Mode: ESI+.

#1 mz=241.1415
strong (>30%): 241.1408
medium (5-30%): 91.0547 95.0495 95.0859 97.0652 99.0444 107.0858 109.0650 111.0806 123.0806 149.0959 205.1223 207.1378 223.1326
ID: Unassigned. RT = 2.0 min

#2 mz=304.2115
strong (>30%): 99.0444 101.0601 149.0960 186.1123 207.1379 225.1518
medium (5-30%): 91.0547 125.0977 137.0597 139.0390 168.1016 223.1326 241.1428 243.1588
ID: Best ion formula, uncertain: C15H30NO5+. This scan alone may not settle the call. RT = 2.0 min.
Peak formulas, by exact mass: 91.0547 = C7H7+; 99.0444 = C5H7O2+; 101.0601 = C5H9O2+; 137.0597 = C8H9O2+ (loss of C7H21NO3); 139.0390 = C7H7O3+ (loss of C8H23NO2); 186.1123 = C9H16NO3+ (loss of C6H14O2); 207.1379 = C13H19O2+ (loss of C2H11NO3); 223.1326 = C13H19O3+ (loss of C2H11NO2); 241.1428 = C13H21O4+ (loss of C2H9NO); 243.1588 = C13H23O4+ (loss of C2H7NO)

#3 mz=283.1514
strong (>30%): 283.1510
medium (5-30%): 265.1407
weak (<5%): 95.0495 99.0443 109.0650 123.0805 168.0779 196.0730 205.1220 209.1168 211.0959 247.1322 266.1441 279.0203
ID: Likely formula C13H24O5 ([M+Na]+, ion C13H24NaO5+). RT = 2.0 min.
Peak formulas, by exact mass: 95.0495 = C6H7O+ (loss of C7H17NaO4); 99.0443 = C5H7O2+ (loss of C8H17NaO3); 109.0650 = C7H9O+ (loss of C6H15NaO4); 205.1220 = C13H17O2+ (loss of H7NaO3); 209.1168 = C12H17O3+ (loss of CH7NaO2); 265.1407 = C13H22NaO4+ (loss of H2O); 283.1510 = C13H24NaO5+ (precursor)

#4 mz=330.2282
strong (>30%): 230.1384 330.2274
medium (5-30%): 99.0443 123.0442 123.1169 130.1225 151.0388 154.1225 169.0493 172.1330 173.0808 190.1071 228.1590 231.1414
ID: Best ion formula, uncertain: C17H32NO5+. This scan alone may not settle the call. RT = 2.0 min.
Peak formulas, by exact mass: 99.0443 = C5H7O2+; 123.0442 = C7H7O2+; 123.1169 = C9H15+; 130.1225 = C7H16NO+; 151.0388 = C8H7O3+ (loss of C9H25NO2); 154.1225 = C9H16NO+ (loss of C8H16O4); 169.0493 = C8H9O4+ (loss of C9H23NO); 172.1330 = C9H18NO2+ (loss of C8H14O3); 173.0808 = C8H13O4+ (loss of C9H19NO); 190.1071 = C8H16NO4+ (loss of C9H16O); 228.1590 = C12H22NO3+ (loss of C5H10O2); 230.1384 = C11H20NO4+ (loss of C6H12O); 330.2274 = C17H32NO5+ (precursor)
Possible structures for C17H31NO5 [M+H]+ (probability): CCOC(=O)CCC(=O)OC1CC(C)(C)N(CCO)C(C)(C)C1 (in silico), p=0.11; other, p=0.89

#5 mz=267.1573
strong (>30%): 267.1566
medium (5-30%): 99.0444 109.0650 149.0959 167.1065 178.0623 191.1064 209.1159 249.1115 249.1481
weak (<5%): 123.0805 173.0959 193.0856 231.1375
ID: Best ion formula, uncertain: C13H24NaO4+. The call may need more than this one scan. RT = 2.1 min.
Peak formulas, by exact mass: 99.0444 = C5H7O2+ (loss of C8H17NaO2); 109.0650 = C7H9O+ (loss of C6H15NaO3); 167.1065 = C10H15O2+ (loss of C3H9NaO2); 267.1566 = C13H24NaO4+ (precursor)

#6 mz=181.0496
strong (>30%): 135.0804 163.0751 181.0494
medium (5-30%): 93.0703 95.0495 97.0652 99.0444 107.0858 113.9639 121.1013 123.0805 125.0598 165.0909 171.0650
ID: Composition C9H9O4+; not identified further. May be an in-source fragment. RT = 2.1 min

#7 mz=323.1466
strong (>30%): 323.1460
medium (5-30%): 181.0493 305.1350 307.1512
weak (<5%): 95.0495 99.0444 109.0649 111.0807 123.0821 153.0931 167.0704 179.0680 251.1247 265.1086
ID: Best ion formula, uncertain: C15H24NaO6+. This scan alone may not settle the call. RT = 2.1 min.
Peak formulas, by exact mass: 95.0495 = C6H7O+; 99.0444 = C5H7O2+; 109.0649 = C7H9O+; 111.0807 = C7H11O+; 167.0704 = C9H11O3+ (loss of C6H13NaO3); 179.0680 = C8H12NaO3+ (loss of C7H12O3); 181.0493 = C9H9O4+ (loss of C6H15NaO2); 251.1247 = C12H20NaO4+ (loss of C3H4O2); 305.1350 = C15H22NaO5+ (loss of H2O); 323.1460 = C15H24NaO6+ (precursor)

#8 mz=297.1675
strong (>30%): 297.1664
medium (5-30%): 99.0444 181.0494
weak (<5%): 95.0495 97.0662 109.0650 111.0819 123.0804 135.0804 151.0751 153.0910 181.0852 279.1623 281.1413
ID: Best ion formula, uncertain: C14H26NaO5+. RT = 2.1 min.
Peak formulas, by exact mass: 95.0495 = C6H7O+; 99.0444 = C5H7O2+ (loss of C9H19NaO3); 109.0650 = C7H9O+ (loss of C7H17NaO4); 151.0751 = C9H11O2+ (loss of C5H15NaO3); 153.0910 = C9H13O2+ (loss of C5H13NaO3); 297.1664 = C14H26NaO5+ (precursor)

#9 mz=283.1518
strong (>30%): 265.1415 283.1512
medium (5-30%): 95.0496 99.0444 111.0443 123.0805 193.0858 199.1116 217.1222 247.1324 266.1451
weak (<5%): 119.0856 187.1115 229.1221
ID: Best ion formula, uncertain: C13H24NaO5+. This scan alone may not settle the call. RT = 2.1 min.
Peak formulas, by exact mass: 95.0496 = C6H7O+ (loss of C7H17NaO4); 99.0444 = C5H7O2+ (loss of C8H17NaO3); 111.0443 = C6H7O2+ (loss of C7H17NaO3); 119.0856 = C9H11+ (loss of C4H13NaO5); 187.1115 = C13H15O+ (loss of H9NaO4); 265.1415 = C13H22NaO4+ (loss of H2O); 283.1512 = C13H24NaO5+ (precursor)

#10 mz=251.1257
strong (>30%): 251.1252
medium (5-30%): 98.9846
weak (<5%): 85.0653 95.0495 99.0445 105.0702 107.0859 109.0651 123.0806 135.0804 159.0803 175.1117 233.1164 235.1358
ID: Best ion formula, uncertain: C12H20NaO4+. This ion alone may not settle the call. RT = 2.2 min.
Peak formulas, by exact mass: 85.0653 = C5H9O+ (loss of C7H11NaO3); 95.0495 = C6H7O+ (loss of C6H13NaO3); 99.0445 = C5H7O2+ (loss of C7H13NaO2); 105.0702 = C8H9+ (loss of C4H11NaO4); 107.0859 = C8H11+ (loss of C4H9NaO4); 109.0651 = C7H9O+ (loss of C5H11NaO3); 159.0803 = C11H11O+ (loss of CH9NaO3); 175.1117 = C12H15O+ (loss of H5NaO3); 251.1252 = C12H20NaO4+ (precursor)

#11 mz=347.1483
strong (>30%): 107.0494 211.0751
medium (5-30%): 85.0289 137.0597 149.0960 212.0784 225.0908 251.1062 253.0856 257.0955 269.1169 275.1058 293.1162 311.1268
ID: [M+H]+ of C19H22O6; a weak lead is Oc1ccc2cc1-c1cc(ccc1O)CC(O)C(O)CC(O)C(O)C2 or something close to it. RT = 2.2 min.
Peak formulas, by exact mass: 85.0289 = C4H5O2+; 107.0494 = C7H7O+; 137.0597 = C8H9O2+; 211.0751 = C14H11O2+ (loss of C5H12O4); 225.0908 = C15H13O2+ (loss of C4H10O4); 251.1062 = C17H15O2+ (loss of C2H8O4); 253.0856 = C16H13O3+ (loss of C3H10O3); 257.0955 = C19H13O+ (loss of H10O5); 269.1169 = C17H17O3+ (loss of C2H6O3); 275.1058 = C19H15O2+ (loss of H8O4); 293.1162 = C19H17O3+ (loss of 3 H2O); 311.1268 = C19H19O4+ (loss of 2 H2O)
Possible structures for C19H22O6 [M+H]+ (probability): Oc1ccc2cc1-c1cc(ccc1O)CC(O)C(O)CC(O)C(O)C2, p=0.35; Oc1ccc2cc1-c1cc(ccc1O)CC(O)C(O)C(O)CC(O)C2, p=0.10; other, p=0.55

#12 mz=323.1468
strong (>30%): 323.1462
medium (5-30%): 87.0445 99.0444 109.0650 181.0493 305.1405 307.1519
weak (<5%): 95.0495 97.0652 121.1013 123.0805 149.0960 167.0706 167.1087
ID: Best ion formula, uncertain: C15H24NaO6+. This scan alone may not settle the call. RT = 2.2 min.
Peak formulas, by exact mass: 87.0445 = C4H7O2+; 95.0495 = C6H7O+; 97.0652 = C6H9O+; 99.0444 = C5H7O2+; 109.0650 = C7H9O+; 167.0706 = C9H11O3+ (loss of C6H13NaO3); 181.0493 = C9H9O4+ (loss of C6H15NaO2); 323.1462 = C15H24NaO6+ (precursor)

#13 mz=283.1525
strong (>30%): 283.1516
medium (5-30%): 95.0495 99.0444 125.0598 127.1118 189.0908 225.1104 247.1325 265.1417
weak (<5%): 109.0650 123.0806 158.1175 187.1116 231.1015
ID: Precursor loses H2O to 265.1417, 2 H2O to 247.1325. Low-mass fragments fit 158.1175 C8H16NO2+, 127.1118 C8H15O+, 125.0598 C7H9O2+, 109.0650 C7H9O+, 99.0444 C5H7O2+, 95.0495 C6H7O+. RT = 2.2 min

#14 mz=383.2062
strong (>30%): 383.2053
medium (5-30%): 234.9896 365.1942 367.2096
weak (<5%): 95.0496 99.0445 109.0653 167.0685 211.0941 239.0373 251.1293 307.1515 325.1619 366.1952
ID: Best ion formula, uncertain: C20H31O7+. This scan alone may not settle the call. RT = 2.2 min

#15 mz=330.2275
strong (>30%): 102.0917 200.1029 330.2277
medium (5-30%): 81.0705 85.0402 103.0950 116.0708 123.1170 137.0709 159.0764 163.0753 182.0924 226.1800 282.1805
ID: Likely formula C17H31NO5 ([M+H]+, ion C17H32NO5+). Class: Fatty Acyls. This scan alone may not settle the call. RT = 2.2 min.
Peak formulas, by exact mass: 81.0705 = C6H9+; 102.0917 = C5H12NO+; 116.0708 = C5H10NO2+; 123.1170 = C9H15+; 163.0753 = C10H11O2+ (loss of C7H21NO3); 226.1800 = C13H24NO2+ (loss of C4H8O3); 330.2277 = C17H32NO5+ (precursor)
Possible structures for C17H31NO5 [M+H]+ (probability): CCOC(=O)CCC(=O)OC1CC(C)(C)N(CCO)C(C)(C)C1 (in silico), p=0.16; CCOC(=O)CCC(=O)OC(C)N1C(C)(C)CC(O)CC1(C)C, p=0.03; other, p=0.81

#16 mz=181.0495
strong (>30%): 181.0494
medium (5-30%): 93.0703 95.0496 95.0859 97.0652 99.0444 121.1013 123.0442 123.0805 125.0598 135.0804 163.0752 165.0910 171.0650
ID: Composition C9H9O4+; not identified further. May be an in-source fragment. RT = 2.3 min

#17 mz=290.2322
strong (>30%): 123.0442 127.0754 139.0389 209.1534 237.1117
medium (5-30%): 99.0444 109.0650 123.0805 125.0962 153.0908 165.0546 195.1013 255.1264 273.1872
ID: Best ion formula, uncertain: C15H32NO4+. This scan alone may not settle the call. RT = 2.3 min.
Peak formulas, by exact mass: 99.0444 = C5H7O2+ (loss of C10H25NO2); 109.0650 = C7H9O+ (loss of C8H23NO3); 123.0442 = C7H7O2+ (loss of C8H25NO2); 127.0754 = C7H11O2+ (loss of C8H21NO2); 153.0908 = C9H13O2+ (loss of C6H19NO2); 209.1534 = C13H21O2+ (loss of C2H11NO2)

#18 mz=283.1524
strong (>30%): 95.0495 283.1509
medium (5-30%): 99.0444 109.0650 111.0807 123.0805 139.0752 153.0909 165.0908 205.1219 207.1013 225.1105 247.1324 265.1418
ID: Precursor loses H2O to 265.1418, 2 H2O to 247.1324. Low-mass fragments fit 111.0807 C7H11O+, 109.0650 C7H9O+, 99.0444 C5H7O2+, 95.0495 C6H7O+. RT = 2.3 min

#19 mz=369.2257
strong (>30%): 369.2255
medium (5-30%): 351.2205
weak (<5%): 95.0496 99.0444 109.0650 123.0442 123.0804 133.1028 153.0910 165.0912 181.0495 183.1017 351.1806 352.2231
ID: Best ion formula, uncertain: C20H33O6+. This scan alone may not settle the call. RT = 2.4 min.
Peak formulas, by exact mass: 95.0496 = C6H7O+; 99.0444 = C5H7O2+; 109.0650 = C7H9O+; 123.0442 = C7H7O2+; 153.0910 = C9H13O2+; 165.0912 = C10H13O2+; 181.0495 = C9H9O4+ (loss of C11H24O2); 183.1017 = C10H15O3+ (loss of C10H18O3); 369.2255 = C20H33O6+ (precursor)
Possible structures for C20H32O6 [M+H]+ (probability): Picronolide, CCC1OC(=O)C(C)C(=O)C(C)C(O)C(C)CC(C)C(=O)C=CC1(C)O, p=0.07; C=C1C(=O)OC2(C)CCC1CC(O)C1(C)CCC(O1)C(C)(O)CCC2O, p=0.03; CCC1OC(=O)C(C)C(=O)C(C)C(O)C(C)(O)CC(C)C(=O)C=CC1C, p=0.03; other, p=0.87

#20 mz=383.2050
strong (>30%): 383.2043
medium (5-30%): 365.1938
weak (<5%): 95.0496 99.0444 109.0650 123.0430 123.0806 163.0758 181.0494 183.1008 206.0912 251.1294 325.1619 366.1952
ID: Likely formula C18H32O7 ([M+Na]+, ion C18H32NaO7+). This scan alone may not settle the call. RT = 2.4 min.
Peak formulas, by exact mass: 95.0496 = C6H7O+; 99.0444 = C5H7O2+; 109.0650 = C7H9O+; 163.0758 = C10H11O2+; 181.0494 = C9H9O4+; 183.1008 = C10H15O3+; 325.1619 = C15H26NaO6+ (loss of C3H6O); 365.1938 = C18H30NaO6+ (loss of H2O); 383.2043 = C18H32NaO7+ (precursor)

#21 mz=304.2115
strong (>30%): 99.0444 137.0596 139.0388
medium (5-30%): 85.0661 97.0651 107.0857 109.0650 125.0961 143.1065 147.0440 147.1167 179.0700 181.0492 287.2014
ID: Likely formula C15H30NO5 ([M]+, ion C15H30NO5+). This scan alone may not settle the call. RT = 2.4 min.
Peak formulas, by exact mass: 97.0651 = C6H9O+; 99.0444 = C5H7O2+; 107.0857 = C8H11+ (loss of C7H19NO5); 109.0650 = C7H9O+ (loss of C8H21NO4); 137.0596 = C8H9O2+ (loss of C7H21NO3); 139.0388 = C7H7O3+ (loss of C8H23NO2); 143.1065 = C8H15O2+ (loss of C7H15NO3); 147.0440 = C9H7O2+ (loss of C6H23NO3); 147.1167 = C11H15+ (loss of C4H15NO5)
Possible structures for C15H30NO5 [M]+ (probability): C[N+](C)(CCO)CCOC(=O)CCCCCCCC(=O)O (in silico), p=0.13; other, p=0.87

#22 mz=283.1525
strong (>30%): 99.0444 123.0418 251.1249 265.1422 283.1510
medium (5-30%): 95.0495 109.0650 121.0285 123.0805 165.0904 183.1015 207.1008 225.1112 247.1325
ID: Precursor loses H2O to 265.1422, 2 H2O to 247.1325. Low-mass fragments fit 109.0650 C7H9O+, 99.0444 C5H7O2+, 95.0495 C6H7O+. Tentative formulas, best first: C13H24NaO5+ (85% of fragment height). RT = 2.4 min

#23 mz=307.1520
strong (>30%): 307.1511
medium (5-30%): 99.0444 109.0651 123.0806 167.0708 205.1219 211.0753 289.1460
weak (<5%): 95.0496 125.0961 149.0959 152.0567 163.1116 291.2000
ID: Likely formula C15H24O5 ([M+Na]+, ion C15H24NaO5+). RT = 2.5 min.
Peak formulas, by exact mass: 95.0496 = C6H7O+; 99.0444 = C5H7O2+; 109.0651 = C7H9O+ (loss of C8H15NaO4); 163.1116 = C11H15O+ (loss of C4H9NaO4); 167.0708 = C9H11O3+ (loss of C6H13NaO2); 205.1219 = C13H17O2+ (loss of C2H7NaO3); 307.1511 = C15H24NaO5+ (precursor)

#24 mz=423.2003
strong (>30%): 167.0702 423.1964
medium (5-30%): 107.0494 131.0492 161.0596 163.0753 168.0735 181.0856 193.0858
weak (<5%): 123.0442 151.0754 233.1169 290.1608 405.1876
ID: [M+H]+ of C22H30O8; best candidate, uncertain: 5,5'-Dimethoxysecoisolariciresinol, COc1cc(CC(CO)C(CO)Cc2cc(OC)c(O)c(OC)c2)cc(OC)c1O. Class: Dibenzylbutane lignans. RT = 2.5 min.
Peak formulas, by exact mass: 107.0494 = C7H7O+; 123.0442 = C7H7O2+; 131.0492 = C9H7O+; 151.0754 = C9H11O2+; 161.0596 = C10H9O2+; 163.0753 = C10H11O2+; 167.0702 = C9H11O3+; 181.0856 = C10H13O3+; 193.0858 = C11H13O3+; 233.1169 = C14H17O3+ (loss of C8H14O5); 423.1964 = C22H31O8+ (precursor)
Possible structures for C22H30O8 [M+H]+ (probability): 5,5'-Dimethoxysecoisolariciresinol, COc1cc(CC(CO)C(CO)Cc2cc(OC)c(O)c(OC)c2)cc(OC)c1O, p=0.54; COc1cc(CC(O)C(O)CC(O)CCc2cc(OC)c(O)c(OC)c2)ccc1O, p=0.04; other, p=0.42

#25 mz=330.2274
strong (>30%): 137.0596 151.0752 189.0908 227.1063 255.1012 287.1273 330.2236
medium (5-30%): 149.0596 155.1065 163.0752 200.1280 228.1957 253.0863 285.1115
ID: Best ion formula, uncertain: C17H32NO5+. RT = 2.5 min.
Peak formulas, by exact mass: 137.0596 = C8H9O2+ (loss of C9H23NO3); 149.0596 = C9H9O2+ (loss of C8H23NO3); 151.0752 = C9H11O2+ (loss of C8H21NO3); 155.1065 = C9H15O2+ (loss of C8H17NO3); 163.0752 = C10H11O2+ (loss of C7H21NO3); 200.1280 = C10H18NO3+ (loss of C7H14O2); 228.1957 = C13H26NO2+ (loss of C4H6O3)

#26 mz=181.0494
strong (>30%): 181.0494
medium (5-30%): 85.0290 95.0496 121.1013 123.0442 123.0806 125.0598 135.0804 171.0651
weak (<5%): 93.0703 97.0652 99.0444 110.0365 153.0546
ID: Composition C9H9O4+; not identified further. RT = 2.5 min.
Peak formulas, by exact mass: 85.0290 = C4H5O2+ (loss of C5H4O2); 93.0703 = C7H9+ (loss of C2O4); 95.0496 = C6H7O+ (loss of C3H2O3); 97.0652 = C6H9O+ (loss of C3O3); 99.0444 = C5H7O2+ (loss of C4H2O2); 110.0365 = C6H6O2+•; 123.0442 = C7H7O2+ (loss of C2H2O2); 125.0598 = C7H9O2+ (loss of C2O2); 153.0546 = C8H9O3+ (loss of CO); 181.0494 = C9H9O4+ (precursor)

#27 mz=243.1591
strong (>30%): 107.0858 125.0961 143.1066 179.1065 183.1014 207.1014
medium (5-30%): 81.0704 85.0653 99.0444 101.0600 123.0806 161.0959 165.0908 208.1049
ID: Likely formula C13H22O4 ([M+H]+, ion C13H23O4+). RT = 2.5 min.
Peak formulas, by exact mass: 81.0704 = C6H9+ (loss of C7H14O4); 85.0653 = C5H9O+ (loss of C8H14O3); 99.0444 = C5H7O2+ (loss of C8H16O2); 101.0600 = C5H9O2+ (loss of C8H14O2); 107.0858 = C8H11+ (loss of C5H12O4); 143.1066 = C8H15O2+ (loss of C5H8O2); 161.0959 = C11H13O+ (loss of C2H10O3); 165.0908 = C10H13O2+ (loss of C3H10O2); 179.1065 = C11H15O2+ (loss of C2H8O2); 183.1014 = C10H15O3+ (loss of C3H8O)

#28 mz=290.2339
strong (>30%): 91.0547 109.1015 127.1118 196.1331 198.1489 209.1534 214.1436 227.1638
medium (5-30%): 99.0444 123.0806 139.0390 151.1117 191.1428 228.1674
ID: Best ion formula, uncertain: C15H32NO4+. This scan alone may not settle the call. RT = 2.5 min.
Peak formulas, by exact mass: 91.0547 = C7H7+ (loss of C8H25NO4); 99.0444 = C5H7O2+ (loss of C10H25NO2); 109.1015 = C8H13+ (loss of C7H19NO4); 127.1118 = C8H15O+ (loss of C7H17NO3); 151.1117 = C10H15O+ (loss of C5H17NO3); 191.1428 = C13H19O+ (loss of C2H13NO3); 209.1534 = C13H21O2+ (loss of C2H11NO2); 227.1638 = C13H23O3+ (loss of C2H9NO)

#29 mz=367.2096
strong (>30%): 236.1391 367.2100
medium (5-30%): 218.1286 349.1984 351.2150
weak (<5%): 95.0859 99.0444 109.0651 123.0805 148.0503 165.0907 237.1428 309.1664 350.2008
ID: [M+Na]+ of C18H32O6; a weak lead is delta14-9-PhytoF, CCC(O)C=CC(O)C1CC(O)C(CCCCCCCC(=O)O)O1 or something close to it. RT = 2.5 min.
Peak formulas, by exact mass: 95.0859 = C7H11+; 99.0444 = C5H7O2+; 109.0651 = C7H9O+; 165.0907 = C10H13O2+; 309.1664 = C15H26NaO5+ (loss of C3H6O); 349.1984 = C18H30NaO5+ (loss of H2O); 367.2100 = C18H32NaO6+ (precursor)
Possible structures for C18H32O6 [M+Na]+ (probability): delta14-9-PhytoF, CCC(O)C=CC(O)C1CC(O)C(CCCCCCCC(=O)O)O1, p=0.14; delta10-13-PhytoF, CCC1OC(C(O)C=CC(O)CCCCCCCC(=O)O)CC1O, p=0.06; delta14-10-PhytoF, CCC(O)C=CC1OC(C(O)CCCCCCCC(=O)O)CC1O, p=0.06; FA 18:2+4O, CCC(O)C1CC(O)C(C=CC(O)CCCCCCCC(=O)O)O1, p=0.06; CCC(O)C1CC(O)C(CC=CCC(O)CCCCCC(=O)O)O1, p=0.05; other, p=0.63

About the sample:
Source given for the study: drinking fountain
Acquired on: Q Exactive
Preparation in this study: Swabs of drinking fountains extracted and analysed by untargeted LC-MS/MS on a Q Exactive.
Material: drinking fountain swab
Setting: public drinking fountain
Study: Wide MS Course Human Habitat Group 5
Tags: Metabolomics, Meta-metabolimcs
MassIVE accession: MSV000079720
